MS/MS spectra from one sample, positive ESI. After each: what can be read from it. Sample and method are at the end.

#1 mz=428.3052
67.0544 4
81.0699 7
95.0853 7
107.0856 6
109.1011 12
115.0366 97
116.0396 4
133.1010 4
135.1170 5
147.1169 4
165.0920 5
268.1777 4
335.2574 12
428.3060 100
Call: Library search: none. No formula scored well. Low-mass fragments fit 135.1170 C10H15+, 109.1011 C8H13+, 107.0856 C8H11+, 95.0853 C7H11+, 81.0699 C6H9+. It comes off at 6.3 min.

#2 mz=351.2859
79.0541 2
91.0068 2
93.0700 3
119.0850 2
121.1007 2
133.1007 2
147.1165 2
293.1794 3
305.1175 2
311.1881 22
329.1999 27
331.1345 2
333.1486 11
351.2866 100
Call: Ion formula probably C20H40NaO3+. A better scan would help confirm this. It comes off at 6.1 min.

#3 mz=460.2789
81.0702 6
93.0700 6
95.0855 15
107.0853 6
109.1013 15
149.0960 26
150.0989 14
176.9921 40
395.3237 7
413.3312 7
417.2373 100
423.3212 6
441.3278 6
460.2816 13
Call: Ion C21H44NNaO6P+, likely [M+Na]+ of C21H44NO6P; structure open. It comes off at 6.4 min.
Annotated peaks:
  460.2816: precursor
  417.2373: C19H39NaO6P+ loss of C2H5N
  176.9921: C3H7NaO5P+
  149.0960: C10H13O+
  109.1013: C8H13+
  107.0853: C8H11+
  95.0855: C7H11+
  93.0700: C7H9+
  81.0702: C6H9+

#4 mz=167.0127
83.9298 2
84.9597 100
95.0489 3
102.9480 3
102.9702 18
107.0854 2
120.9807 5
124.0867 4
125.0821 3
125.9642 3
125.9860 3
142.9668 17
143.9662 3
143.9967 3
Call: Reads as inorganic or metal-containing ion. It comes off at 6.3 min.

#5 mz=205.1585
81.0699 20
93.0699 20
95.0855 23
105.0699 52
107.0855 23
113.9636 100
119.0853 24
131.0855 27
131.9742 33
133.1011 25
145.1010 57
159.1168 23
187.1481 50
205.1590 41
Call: Composition C14H21O+; not identified further. It comes off at 6.4 min.
Annotated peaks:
  205.1590: precursor
  187.1481: C14H19+ loss of H2O
  159.1168: C12H15+ loss of C2H6O
  145.1010: C11H13+ loss of C3H8O
  133.1011: C10H13+ loss of C4H8O
  131.0855: C10H11+ loss of C4H10O
  119.0853: C9H11+ loss of C5H10O
  107.0855: C8H11+ loss of C6H10O
  105.0699: C8H9+
  95.0855: C7H11+
  93.0699: C7H9+
  81.0699: C6H9+

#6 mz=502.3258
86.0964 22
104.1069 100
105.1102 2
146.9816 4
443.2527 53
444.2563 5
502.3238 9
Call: Ion C24H50NNaO6P+, likely [M+Na]+ of C24H50NO6P; structure open. Class: Glycerophospholipids. It comes off at 6.5 min.
Annotated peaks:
  502.3238: precursor
  443.2527: C21H41NaO6P+ loss of C3H9N
  146.9816: C2H5NaO4P+
  104.1069: C5H14NO+
  86.0964: C5H12N+

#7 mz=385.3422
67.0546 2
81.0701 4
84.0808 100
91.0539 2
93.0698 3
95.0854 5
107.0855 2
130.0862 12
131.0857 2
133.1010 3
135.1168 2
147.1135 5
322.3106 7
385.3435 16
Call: Ion C22H45N2O3+, likely [M+H]+ of C22H44N2O3; structure open. Class: Carboxylic acids and derivatives. It comes off at 6.2 min.
Structure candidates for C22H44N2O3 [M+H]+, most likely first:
  0.18 2-amino-6-(hexadecanoylamino)hexanoic acid, CCCCCCCCCCCCCCCC(=O)NCCCCC(N)C(=O)O
  0.12 Lys-C16:0, CCCCCCCCCCCCCCCC(=O)NC(CCCCN)C(=O)O
  0.70 not listed
Annotated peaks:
  385.3435: precursor
  322.3106: C21H40NO+ loss of CH5NO2
  147.1135: C6H15N2O2+
  130.0862: C6H12NO2+
  95.0854: C7H11+
  84.0808: C5H10N+
  81.0701: C6H9+

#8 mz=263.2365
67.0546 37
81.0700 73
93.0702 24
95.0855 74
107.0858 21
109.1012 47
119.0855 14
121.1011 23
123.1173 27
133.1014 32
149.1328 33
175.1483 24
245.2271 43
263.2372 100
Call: Composition C18H31O+; not identified further. Class: Fatty Acyls. It comes off at 6.4 min.
Annotated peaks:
  263.2372: precursor
  245.2271: C18H29+ loss of H2O
  175.1483: C13H19+ loss of C5H12O
  149.1328: C11H17+
  133.1014: C10H13+
  123.1173: C9H15+
  121.1011: C9H13+
  119.0855: C9H11+
  109.1012: C8H13+
  107.0858: C8H11+
  95.0855: C7H11+
  93.0702: C7H9+
  81.0700: C6H9+
  67.0546: C5H7+

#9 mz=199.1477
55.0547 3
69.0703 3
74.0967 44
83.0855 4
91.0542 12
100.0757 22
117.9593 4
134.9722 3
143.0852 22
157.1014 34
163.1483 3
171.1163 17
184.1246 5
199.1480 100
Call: Ion formula probably C15H19+. It comes off at 6.4 min.
Annotated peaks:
  199.1480: precursor
  184.1246: C14H16+•
  171.1163: C13H15+ loss of C2H4
  157.1014: C12H13+ loss of C3H6
  143.0852: C11H11+ loss of C4H8
  91.0542: C7H7+
  83.0855: C6H11+
  69.0703: C5H9+
  55.0547: C4H7+

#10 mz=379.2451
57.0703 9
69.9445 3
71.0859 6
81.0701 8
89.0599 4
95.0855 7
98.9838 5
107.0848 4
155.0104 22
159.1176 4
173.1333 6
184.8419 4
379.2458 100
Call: Ion formula probably C20H36NaO5+. Another ion of the same compound would help confirm this. It comes off at 6.3 min.
Annotated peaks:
  379.2458: precursor
  173.1333: C13H17+
  159.1176: C12H15+
  107.0848: C8H11+
  95.0855: C7H11+
  81.0701: C6H9+
  71.0859: C5H11+
  57.0703: C4H9+

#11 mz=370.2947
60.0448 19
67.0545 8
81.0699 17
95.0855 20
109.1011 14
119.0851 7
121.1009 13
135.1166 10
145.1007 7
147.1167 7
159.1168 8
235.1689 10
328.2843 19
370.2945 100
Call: Ion formula probably C21H40NO4+. It comes off at 6.3 min.
Annotated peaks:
  370.2945: precursor
  328.2843: C19H38NO3+ loss of C2H2O
  159.1168: C12H15+
  147.1167: C11H15+
  145.1007: C11H13+
  135.1166: C10H15+
  121.1009: C9H13+
  119.0851: C9H11+
  109.1011: C8H13+
  95.0855: C7H11+
  81.0699: C6H9+
  67.0545: C5H7+
  60.0448: C2H6NO+

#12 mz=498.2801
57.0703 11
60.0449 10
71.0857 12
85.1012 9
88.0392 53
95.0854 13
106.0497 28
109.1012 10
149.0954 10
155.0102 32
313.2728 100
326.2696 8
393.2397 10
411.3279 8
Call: A weak lead: LPS 16:0, C22H44NO9P, [M+H]+. It comes off at 6.1 min.
Annotated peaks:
  393.2397: C19H38O6P+
  326.2696: C19H36NO3+
  313.2728: C19H37O3+
  155.0102: C3H8O5P+
  149.0954: C10H13O+
  109.1012: C8H13+
  106.0497: C3H8NO3+
  95.0854: C7H11+
  88.0392: C3H6NO2+
  85.1012: C6H13+
  71.0857: C5H11+
  60.0449: C2H6NO+
  57.0703: C4H9+

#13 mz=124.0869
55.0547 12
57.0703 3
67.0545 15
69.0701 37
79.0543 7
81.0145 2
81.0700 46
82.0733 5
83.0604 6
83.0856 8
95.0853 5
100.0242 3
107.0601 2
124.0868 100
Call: Ion C6H10N3+, likely [M+H]+ of C6H9N3; structure open. It comes off at 6.4 min.

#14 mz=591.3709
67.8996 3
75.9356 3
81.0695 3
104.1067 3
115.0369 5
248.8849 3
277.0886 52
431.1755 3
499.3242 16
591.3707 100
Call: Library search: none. No formula scored well. Low-mass fragments fit 104.1067 C5H14NO+, 81.0695 C6H9+. It comes off at 6.2 min.

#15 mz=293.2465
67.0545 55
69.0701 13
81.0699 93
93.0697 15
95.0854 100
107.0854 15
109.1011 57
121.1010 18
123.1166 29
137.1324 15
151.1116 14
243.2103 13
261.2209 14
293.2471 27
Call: A weak lead: FA 18:3 methyl ester, C19H32O2, [M+H]+. It comes off at 6.2 min.
Annotated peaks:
  293.2471: precursor
  261.2209: C18H29O+ loss of CH4O
  243.2103: C18H27+ loss of CH6O2
  151.1116: C10H15O+
  137.1324: C10H17+
  123.1166: C9H15+
  121.1010: C9H13+
  109.1011: C8H13+
  107.0854: C8H11+
  95.0854: C7H11+
  93.0697: C7H9+
  81.0699: C6H9+
  69.0701: C5H9+
  67.0545: C5H7+

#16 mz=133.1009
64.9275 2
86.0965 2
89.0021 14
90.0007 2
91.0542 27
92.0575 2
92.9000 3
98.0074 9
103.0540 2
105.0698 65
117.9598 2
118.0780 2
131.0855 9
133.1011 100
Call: Composition C10H13+; not identified further. A better scan would help confirm this. It comes off at 6.4 min.
Annotated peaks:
  133.1011: precursor
  105.0698: C8H9+ loss of C2H4
  91.0542: C7H7+ loss of C3H6

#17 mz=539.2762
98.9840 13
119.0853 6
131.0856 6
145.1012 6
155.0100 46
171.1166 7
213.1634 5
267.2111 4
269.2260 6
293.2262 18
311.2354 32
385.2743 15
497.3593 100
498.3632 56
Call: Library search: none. No formula scored well. Low-mass fragments fit 171.1166 C13H15+, 145.1012 C11H13+, 131.0856 C10H11+, 119.0853 C9H11+. It comes off at 6.2 min.

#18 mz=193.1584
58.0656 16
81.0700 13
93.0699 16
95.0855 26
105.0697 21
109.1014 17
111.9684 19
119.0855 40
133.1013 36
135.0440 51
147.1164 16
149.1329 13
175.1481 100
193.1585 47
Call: Ion C13H21O+, likely [M+H]+ of C13H20O; structure open. It comes off at 6.4 min.
Annotated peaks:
  193.1585: precursor
  175.1481: C13H19+ loss of H2O
  149.1329: C11H17+ loss of C2H4O
  147.1164: C11H15+ loss of C2H6O
  133.1013: C10H13+ loss of C3H8O
  119.0855: C9H11+ loss of C4H10O
  109.1014: C8H13+ loss of C5H8O
  105.0697: C8H9+ loss of C5H12O
  95.0855: C7H11+ loss of C6H10O
  93.0699: C7H9+
  81.0700: C6H9+

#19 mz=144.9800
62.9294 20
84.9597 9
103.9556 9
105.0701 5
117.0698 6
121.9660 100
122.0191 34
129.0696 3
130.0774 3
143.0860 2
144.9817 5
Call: Reads as inorganic or metal-containing ion. It comes off at 6.3 min.

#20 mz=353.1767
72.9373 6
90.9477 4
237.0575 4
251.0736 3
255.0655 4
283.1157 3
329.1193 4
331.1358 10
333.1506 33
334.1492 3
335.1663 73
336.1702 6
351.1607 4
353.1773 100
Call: Composition C20H22FN4O+; not identified further. A better scan would help confirm this. It comes off at 6.5 min.
Annotated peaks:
  353.1773: precursor
  335.1663: C20H20FN4+ loss of H2O
  237.0575: C13H6FN4+

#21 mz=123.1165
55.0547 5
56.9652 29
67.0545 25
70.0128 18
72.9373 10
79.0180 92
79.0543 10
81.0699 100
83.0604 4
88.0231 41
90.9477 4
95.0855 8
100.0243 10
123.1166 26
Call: Composition C9H15+; not identified further. Much of the strong signal is not assigned to this ion. It comes off at 6.2 min.

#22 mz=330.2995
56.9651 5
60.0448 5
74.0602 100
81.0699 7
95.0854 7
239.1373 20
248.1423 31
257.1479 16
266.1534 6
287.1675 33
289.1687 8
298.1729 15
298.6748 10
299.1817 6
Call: Ion formula probably C19H40NO3+. Much of the strong signal is not assigned to this ion. It comes off at 6.1 min.

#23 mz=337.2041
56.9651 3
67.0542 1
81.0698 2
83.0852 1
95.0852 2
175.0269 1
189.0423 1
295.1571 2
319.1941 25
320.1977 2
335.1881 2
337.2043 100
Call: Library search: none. Ranked ion formulas (unconfirmed): C16H33O5S+ 0.17. Losses from the precursor: H2O to 319.1941. Low-mass fragments fit 95.0852 C7H11+, 81.0698 C6H9+. It comes off at 6.5 min.

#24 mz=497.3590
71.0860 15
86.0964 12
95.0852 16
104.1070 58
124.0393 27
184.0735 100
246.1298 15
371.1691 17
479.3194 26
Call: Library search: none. No formula scored well. Low-mass fragments fit 124.0393 C6H6NO2+, 104.1070 C5H14NO+, 95.0852 C7H11+, 86.0964 C5H12N+, 71.0860 C5H11+. It comes off at 6.2 min.

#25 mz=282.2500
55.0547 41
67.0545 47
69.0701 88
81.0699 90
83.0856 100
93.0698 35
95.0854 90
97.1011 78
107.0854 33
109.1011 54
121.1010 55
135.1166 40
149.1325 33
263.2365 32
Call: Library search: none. No formula scored well. Low-mass fragments fit 81.0699 C6H9+, 69.0701 C5H9+, 67.0545 C5H7+, 55.0547 C4H7+. It comes off at 6.5 min.

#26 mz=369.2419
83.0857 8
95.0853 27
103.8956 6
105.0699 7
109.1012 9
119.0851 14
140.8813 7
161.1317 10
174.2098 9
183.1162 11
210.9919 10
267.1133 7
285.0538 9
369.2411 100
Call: Ion C24H33O3+, likely [M+H]+ of C24H32O3; structure open. It comes off at 6.1 min.
Structure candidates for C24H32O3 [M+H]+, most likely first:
  0.32 3-(8-cyclohexyloctyl)-4-hydroxynaphthalene-1,2-dione, O=C1C(=O)c2ccccc2C(O)=C1CCCCCCCCC1CCCCC1
  0.07 CC12CCC(C3=CCCC3)CC1=CC(=O)C1C2CCC2(C)C(O)C(=O)CC12
  0.05 CC(C)=CCCC(C)=CCCC(C)=CCOC1=CCC2C=CC(=O)OC2=C1
  0.56 not listed
Annotated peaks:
  369.2411: precursor
  183.1162: C14H15+
  161.1317: C12H17+
  119.0851: C9H11+
  109.1012: C8H13+
  105.0699: C8H9+
  95.0853: C7H11+
  83.0857: C6H11+

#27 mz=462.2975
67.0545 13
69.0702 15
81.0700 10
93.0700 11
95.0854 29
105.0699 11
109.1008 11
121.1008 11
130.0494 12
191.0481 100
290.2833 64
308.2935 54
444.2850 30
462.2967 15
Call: Ion formula probably C23H45NO6P+. Class: Glycerophospholipids. It comes off at 6.2 min.
Annotated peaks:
  462.2967: precursor
  444.2850: C23H43NO5P+ loss of H2O
  308.2935: C20H38NO+
  290.2833: C20H36N+
  130.0494: C5H8NO3+
  121.1008: C9H13+
  109.1008: C8H13+
  105.0699: C8H9+
  95.0854: C7H11+
  93.0700: C7H9+
  81.0700: C6H9+
  69.0702: C5H9+
  67.0545: C5H7+

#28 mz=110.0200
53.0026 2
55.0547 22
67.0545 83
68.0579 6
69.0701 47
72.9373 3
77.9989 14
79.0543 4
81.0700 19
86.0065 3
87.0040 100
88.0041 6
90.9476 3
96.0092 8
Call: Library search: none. No formula scored well. It comes off at 6.4 min.

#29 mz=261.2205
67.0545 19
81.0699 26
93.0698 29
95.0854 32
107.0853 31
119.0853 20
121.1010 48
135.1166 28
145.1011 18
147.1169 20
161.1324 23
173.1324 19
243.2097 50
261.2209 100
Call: A weak lead: FA 18:3, C18H30O2, [M+H-H2O]+. It comes off at 6.1 min.
Annotated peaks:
  261.2209: precursor
  243.2097: C18H27+ loss of H2O
  173.1324: C13H17+ loss of C5H12O
  161.1324: C12H17+
  147.1169: C11H15+
  145.1011: C11H13+
  135.1166: C10H15+
  121.1010: C9H13+
  119.0853: C9H11+
  107.0853: C8H11+
  95.0854: C7H11+
  93.0698: C7H9+
  81.0699: C6H9+
  67.0545: C5H7+

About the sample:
Source: Mus musculus
MS platform: Q Exactive
Preparation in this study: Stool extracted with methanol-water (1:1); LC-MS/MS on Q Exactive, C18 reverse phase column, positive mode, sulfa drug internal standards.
Latitude and longitude as deposited: 42.06 N, 87.67 W
Treatment: MV
Sleep: sleep deprivation
Strain: C57BL/6N
Method: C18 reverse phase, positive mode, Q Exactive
Time: necropsy
Extract: methanol-water (1:1)
Material: stool
Title: ONR Primary - Stool
Repository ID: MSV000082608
